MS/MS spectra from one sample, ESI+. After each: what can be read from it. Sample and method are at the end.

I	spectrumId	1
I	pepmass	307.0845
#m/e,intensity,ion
120.0438,480,C7H6NO+
123.0789,546,C6H9N3+•
124.0861,946,C6H10N3+
136.0381,302,C7H6NO2+
148.0504,486,C7H6N3O+
184.0060,971,C7H6NO3S+
204.0426,999,C6H10N3O3S+
213.1125,219,C12H13N4+ (CH2O3S lost)
241.1076,786,C13H13N4O+ (H2O2S lost)
307.0849,918,precursor
ID: Likely Cc1cc(C)nc(NS(=O)(=O)c2ccc(NC=O)cc2)n1 (C13H14N4O3S, [M+H]+). Class: Benzene and substituted derivatives. Confidence 0.72. Observed at 4.8 min.
Ranked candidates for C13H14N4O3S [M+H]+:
Cc1cc(C)nc(NS(=O)(=O)c2ccc(NC=O)cc2)n1: 0.72
none of these: 0.28

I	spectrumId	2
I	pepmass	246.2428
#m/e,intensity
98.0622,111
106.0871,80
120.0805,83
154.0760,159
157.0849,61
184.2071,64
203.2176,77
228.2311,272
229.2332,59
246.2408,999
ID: Ion formula C14H32NO2+; adduct and structure open. A better scan would help confirm this. Observed at 5.6 min.

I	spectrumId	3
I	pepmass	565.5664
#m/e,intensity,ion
183.1026,69,
282.2781,999,C18H36NO+
283.2813,142,
299.3033,227,C18H39N2O+
309.3250,190,C20H41N2+
310.3077,614,C20H40NO+
311.3146,429,
327.3357,125,C20H43N2O+
328.3375,68,
565.5652,71,precursor
ID: Likely N-[2-(hexadecanoylamino)ethyl]octadecanamide, CCCCCCCCCCCCCCCCCC(=O)NCCNC(=O)CCCCCCCCCCCCCCC or a close isomer (C36H72N2O2, [M+H]+). Confidence 0.72. Observed at 8.8 min.
Ranked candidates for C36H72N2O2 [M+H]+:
N-[2-(hexadecanoylamino)ethyl]octadecanamide, CCCCCCCCCCCCCCCCCC(=O)NCCNC(=O)CCCCCCCCCCCCCCC: 0.72
none of these: 0.28

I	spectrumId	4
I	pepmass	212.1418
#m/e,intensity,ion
98.0615,144,
112.0751,68,
120.0804,507,C8H10N+ (C7H8 lost)
121.0827,110,
134.0973,61,
138.1287,64,
168.0824,111,
169.0850,141,
170.0967,421,C12H12N+ (C3H6 lost)
212.1423,999,precursor
ID: [M+H]+ of C15H17N; best candidate, uncertain: N-phenyl-4-propan-2-ylaniline, CC(C)c1ccc(Nc2ccccc2)cc1. A better scan would help confirm this. Confidence 0.51. Observed at 8.8 min.
Ranked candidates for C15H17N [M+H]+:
N-phenyl-4-propan-2-ylaniline, CC(C)c1ccc(Nc2ccccc2)cc1: 0.51
none of these: 0.49

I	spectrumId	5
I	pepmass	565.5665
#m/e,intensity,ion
281.2934,101,C18H37N2+
282.2782,999,C18H36NO+
283.2832,194,
284.2884,42,
299.3028,177,C18H39N2O+
309.3251,235,C20H41N2+
310.3070,897,
311.3137,228,
327.3343,215,C20H43N2O+
565.5690,52,precursor
ID: Likely N-[2-(hexadecanoylamino)ethyl]octadecanamide, CCCCCCCCCCCCCCCCCC(=O)NCCNC(=O)CCCCCCCCCCCCCCC or a close isomer (C36H72N2O2, [M+H]+). Class: Fatty Acyls. Confidence 0.73. Observed at 9.2 min.
Ranked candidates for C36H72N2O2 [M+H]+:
N-[2-(hexadecanoylamino)ethyl]octadecanamide, CCCCCCCCCCCCCCCCCC(=O)NCCNC(=O)CCCCCCCCCCCCCCC: 0.73
none of these: 0.27

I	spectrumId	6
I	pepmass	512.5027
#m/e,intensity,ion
102.0923,42,
186.0687,34,
228.2305,32,
256.2612,999,C16H34NO+
257.2661,144,
274.2696,138,
283.2626,825,C18H35O2+
284.2648,90,
305.2417,35,
512.5036,355,precursor
ID: Ion formula C32H66NO3+; adduct and structure open. A better scan would help confirm this. Confidence 0.92. Observed at 9.3 min.

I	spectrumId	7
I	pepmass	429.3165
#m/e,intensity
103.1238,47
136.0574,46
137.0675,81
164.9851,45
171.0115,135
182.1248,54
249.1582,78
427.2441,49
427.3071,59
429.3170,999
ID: Best ion formula, uncertain: C22H46NaO6+. Another ion of the same compound would help confirm this. Observed at 9.3 min.

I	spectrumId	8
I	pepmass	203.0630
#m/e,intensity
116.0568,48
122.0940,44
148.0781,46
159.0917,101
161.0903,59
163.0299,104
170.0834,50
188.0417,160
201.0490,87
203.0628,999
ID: Ion formula C11H11N2S+; adduct and structure open. A better scan would help confirm this. Observed at 9.7 min.

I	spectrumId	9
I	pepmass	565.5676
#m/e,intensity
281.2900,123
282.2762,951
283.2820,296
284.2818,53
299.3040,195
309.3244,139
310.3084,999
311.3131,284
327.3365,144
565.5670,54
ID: Best ion formula, uncertain: C36H73N2O2+. This spectrum alone may not be enough to confirm it. Much of the strong signal is not assigned to this ion. Observed at 9.7 min.

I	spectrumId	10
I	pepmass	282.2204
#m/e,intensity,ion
106.0696,19,
121.1018,27,C9H13+
134.0949,500,C9H12N+
135.1005,77,
136.1024,21,
170.0919,36,
210.1251,71,
211.1326,200,
235.1452,31,
282.2202,999,precursor
ID: [M+H]+ of C20H27N; best candidate, uncertain: DBDPA, CC(C)(C)c1ccc(Nc2ccc(C(C)(C)C)cc2)cc1. A better scan would help confirm this. Confidence 0.63. Observed at 9.8 min.
Ranked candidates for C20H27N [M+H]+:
DBDPA, CC(C)(C)c1ccc(Nc2ccc(C(C)(C)C)cc2)cc1: 0.63
N-phenyl-4-(2,4,4-trimethylpentan-2-yl)aniline, CC(C)(C)CC(C)(C)c1ccc(Nc2ccccc2)cc1: 0.17
none of these: 0.20

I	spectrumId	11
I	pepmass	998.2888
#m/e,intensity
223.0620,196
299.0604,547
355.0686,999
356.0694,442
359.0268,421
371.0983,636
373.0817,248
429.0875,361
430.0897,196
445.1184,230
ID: Reads as siloxane background ion. Confidence 0.95. Observed at 9.9 min.

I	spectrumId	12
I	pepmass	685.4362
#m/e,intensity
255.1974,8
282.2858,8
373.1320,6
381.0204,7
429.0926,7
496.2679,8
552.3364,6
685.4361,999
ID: Best ion formula, uncertain: C42H63NaO4P+. Another ion of the same compound would help confirm this. Observed at 10.1 min.

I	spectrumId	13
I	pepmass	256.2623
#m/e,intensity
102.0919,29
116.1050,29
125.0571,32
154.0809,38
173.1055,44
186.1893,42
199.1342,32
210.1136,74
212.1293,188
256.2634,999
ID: Best ion formula, uncertain: C16H34NO+. A better scan would help confirm this. Observed at 10.1 min.

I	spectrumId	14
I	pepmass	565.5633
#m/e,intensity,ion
281.2917,321,
282.2797,999,C18H36NO+
283.2810,221,
299.3086,170,
309.3257,130,C20H41N2+
310.3094,792,C20H40NO+
311.3084,407,
327.3397,184,
328.3382,105,
563.3784,52,
ID: Likely N-[2-(hexadecanoylamino)ethyl]octadecanamide, CCCCCCCCCCCCCCCCCC(=O)NCCNC(=O)CCCCCCCCCCCCCCC or a close isomer (C36H72N2O2, [M+H]+). A better scan would help confirm this. Confidence 0.72. Observed at 10.2 min.
Ranked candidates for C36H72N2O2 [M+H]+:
N-[2-(hexadecanoylamino)ethyl]octadecanamide, CCCCCCCCCCCCCCCCCC(=O)NCCNC(=O)CCCCCCCCCCCCCCC: 0.72
none of these: 0.28

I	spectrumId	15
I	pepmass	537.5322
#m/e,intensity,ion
256.2650,61,
281.2961,107,
282.2775,999,C18H36NO+
283.2779,318,
284.2939,49,C18H38NO+
299.3055,173,C18H39N2O+
300.3108,55,
309.1139,40,
311.3004,44,
537.5273,56,precursor
ID: Tentatively N-[2-(hexadecanoylamino)ethyl]hexadecanamide, CCCCCCCCCCCCCCCC(=O)NCCNC(=O)CCCCCCCCCCCCCCC or a related isomer (C34H68N2O2, [M+H]+). A better scan would help confirm this. Confidence 0.68. Observed at 10.2 min.
Ranked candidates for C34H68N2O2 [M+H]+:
N-[2-(hexadecanoylamino)ethyl]hexadecanamide, CCCCCCCCCCCCCCCC(=O)NCCNC(=O)CCCCCCCCCCCCCCC: 0.68
none of these: 0.32

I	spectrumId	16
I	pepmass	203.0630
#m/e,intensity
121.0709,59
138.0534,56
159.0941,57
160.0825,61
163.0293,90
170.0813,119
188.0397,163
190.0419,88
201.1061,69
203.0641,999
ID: Ion formula C11H11N2S+; adduct and structure open. A better scan would help confirm this. Observed at 10.2 min.

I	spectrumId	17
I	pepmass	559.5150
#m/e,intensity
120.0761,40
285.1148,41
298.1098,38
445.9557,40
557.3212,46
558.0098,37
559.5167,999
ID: Best ion formula, uncertain: C34H68N2NaO2+. Another ion of the same compound would help confirm this. Observed at 10.2 min.

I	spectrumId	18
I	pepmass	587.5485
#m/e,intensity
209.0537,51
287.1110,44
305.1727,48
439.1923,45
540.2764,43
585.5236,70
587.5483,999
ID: Ion formula C36H72N2NaO2+; adduct and structure open. Another ion of the same compound would help confirm this. Observed at 10.3 min.

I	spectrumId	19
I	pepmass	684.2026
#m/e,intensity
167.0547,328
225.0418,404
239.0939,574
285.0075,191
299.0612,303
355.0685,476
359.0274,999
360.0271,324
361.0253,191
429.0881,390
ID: Reads as siloxane background ion. Confidence 0.95. Observed at 10.4 min.

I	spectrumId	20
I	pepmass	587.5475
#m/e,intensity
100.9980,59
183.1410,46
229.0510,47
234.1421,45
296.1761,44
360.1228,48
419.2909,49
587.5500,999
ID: Ion formula C36H72N2NaO2+; adduct and structure open. Another ion of the same compound would help confirm this. Observed at 10.8 min.

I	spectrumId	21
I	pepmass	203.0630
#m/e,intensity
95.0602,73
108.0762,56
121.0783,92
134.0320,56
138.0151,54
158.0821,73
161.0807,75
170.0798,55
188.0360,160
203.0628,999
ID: Best ion formula, uncertain: C11H11N2S+. A better scan would help confirm this. Observed at 10.8 min.

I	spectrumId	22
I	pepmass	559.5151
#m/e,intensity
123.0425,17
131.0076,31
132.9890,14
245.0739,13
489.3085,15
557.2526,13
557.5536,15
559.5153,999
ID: Ion formula C34H68N2NaO2+; adduct and structure open. Another ion of the same compound would help confirm this. Observed at 10.9 min.

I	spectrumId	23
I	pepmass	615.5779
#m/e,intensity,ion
141.0889,60,C6H14NaO2+
179.0738,72,
291.2308,54,C19H31O2+
361.2081,58,
559.5184,299,C34H68N2NaO2+ (C4H8 lost)
615.5802,999,precursor
ID: Tentatively CCCCCCCCCCCCCCCCCC(=O)NCCNC(=O)CCCCCCCCCCCCCCCCC or a related isomer (C38H76N2O2, [M+Na]+). Another ion of the same compound would help confirm this. Confidence 0.67. Observed at 11.0 min.

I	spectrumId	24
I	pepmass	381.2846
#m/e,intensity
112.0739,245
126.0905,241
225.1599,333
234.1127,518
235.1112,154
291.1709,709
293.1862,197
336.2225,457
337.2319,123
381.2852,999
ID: Best ion formula, uncertain: C20H37N4O3+. A better scan would help confirm this. Observed at 11.0 min.

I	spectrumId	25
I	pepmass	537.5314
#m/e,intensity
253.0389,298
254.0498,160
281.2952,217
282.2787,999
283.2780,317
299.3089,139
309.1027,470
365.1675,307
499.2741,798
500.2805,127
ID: Likely N-[2-(hexadecanoylamino)ethyl]hexadecanamide, CCCCCCCCCCCCCCCC(=O)NCCNC(=O)CCCCCCCCCCCCCCC or a close isomer (C34H68N2O2, [M+H]+). Much of the strong signal is not assigned to this ion. Observed at 11.1 min.

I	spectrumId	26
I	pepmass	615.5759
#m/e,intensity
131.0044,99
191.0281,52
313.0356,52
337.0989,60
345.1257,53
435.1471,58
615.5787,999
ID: Best ion formula, uncertain: C38H76N2NaO2+. Another ion of the same compound would help confirm this. Observed at 11.5 min.

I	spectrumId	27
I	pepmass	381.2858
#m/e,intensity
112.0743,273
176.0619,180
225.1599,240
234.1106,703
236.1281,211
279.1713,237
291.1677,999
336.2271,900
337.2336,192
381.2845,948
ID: Best ion formula, uncertain: C20H37N4O3+. A better scan would help confirm this. Observed at 11.6 min.

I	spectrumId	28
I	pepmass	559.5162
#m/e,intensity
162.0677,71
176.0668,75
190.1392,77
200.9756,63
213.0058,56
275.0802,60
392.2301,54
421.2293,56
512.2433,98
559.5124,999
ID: Best ion formula, uncertain: C34H68N2NaO2+. Another ion of the same compound would help confirm this. Observed at 12.5 min.

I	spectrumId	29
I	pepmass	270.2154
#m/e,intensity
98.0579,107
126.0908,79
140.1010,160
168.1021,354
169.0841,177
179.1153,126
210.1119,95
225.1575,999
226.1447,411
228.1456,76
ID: Best ion formula, uncertain: C14H28N3O2+. A better scan would help confirm this. Observed at 12.6 min.

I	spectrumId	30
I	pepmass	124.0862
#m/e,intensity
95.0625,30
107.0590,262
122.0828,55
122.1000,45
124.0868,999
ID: Ion formula C6H10N3+; adduct and structure open. A better scan would help confirm this. Observed at 13.0 min.

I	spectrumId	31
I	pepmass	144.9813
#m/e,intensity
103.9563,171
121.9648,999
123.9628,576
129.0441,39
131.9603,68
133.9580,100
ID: Reads as inorganic or metal-containing ion. Confidence 0.80. Observed at 13.1 min.

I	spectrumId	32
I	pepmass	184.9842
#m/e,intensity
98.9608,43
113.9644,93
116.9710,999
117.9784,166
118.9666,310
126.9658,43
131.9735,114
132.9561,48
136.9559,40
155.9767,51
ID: Reads as inorganic or metal-containing ion. Confidence 0.80. Observed at 13.1 min.

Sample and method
MS platform: maXis
Study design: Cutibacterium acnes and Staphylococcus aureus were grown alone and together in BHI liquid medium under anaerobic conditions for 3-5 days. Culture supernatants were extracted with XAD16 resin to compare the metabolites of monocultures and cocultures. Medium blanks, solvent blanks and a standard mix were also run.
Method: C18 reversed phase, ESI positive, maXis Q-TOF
Run type: standard
Title: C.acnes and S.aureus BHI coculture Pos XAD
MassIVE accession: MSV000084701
